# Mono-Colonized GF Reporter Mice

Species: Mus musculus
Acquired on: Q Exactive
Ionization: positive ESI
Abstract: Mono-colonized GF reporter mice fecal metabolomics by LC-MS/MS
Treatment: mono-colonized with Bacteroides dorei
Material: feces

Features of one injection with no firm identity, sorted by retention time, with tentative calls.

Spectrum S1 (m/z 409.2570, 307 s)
90.977 ... 34.2%; 95.086 ... 29.7% (C7H11+); 97.065 ... 38.4% (C6H9O+); 99.044 ... 26.1% (C5H7O2+); 109.101 ... 34.5% (C8H13+); 121.101 ... 24.6%; 123.042 ... 49.5% (C5H8NaO2+); 123.081 ... 100.0%; 123.117 ... 22.9% (C9H15+); 321.168 ... 26.2% (C16H26NaO5+ loss of C5H12O)
Interpretation: C21H38NaO6+; most likely C21H38O6 as [M+Na]+. No structure assigned. Another ion of the same compound would help confirm this.

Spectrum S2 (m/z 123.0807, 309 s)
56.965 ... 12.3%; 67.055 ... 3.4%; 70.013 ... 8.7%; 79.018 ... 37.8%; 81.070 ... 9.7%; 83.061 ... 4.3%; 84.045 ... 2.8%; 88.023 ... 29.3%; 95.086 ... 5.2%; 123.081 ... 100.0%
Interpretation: C8H11O+; most likely C8H10O as [M+H]+. No structure assigned.

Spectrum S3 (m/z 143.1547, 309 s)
72.081 ... 43.4% (C4H10N+ loss of C4H9N); 79.018 ... 13.2%; 84.960 ... 28.5%; 85.065 ... 12.8%; 98.097 ... 14.0% (C6H12N+ loss of C2H7N); 100.112 ... 100.0% (C6H14N+ loss of C2H5N); 103.956 ... 19.5%; 114.115 ... 68.4%; 121.966 ... 90.5%; 143.155 ... 17.4% (precursor)
Interpretation: C8H19N2+; most likely C8H18N2 as [M+H]+. No structure assigned.
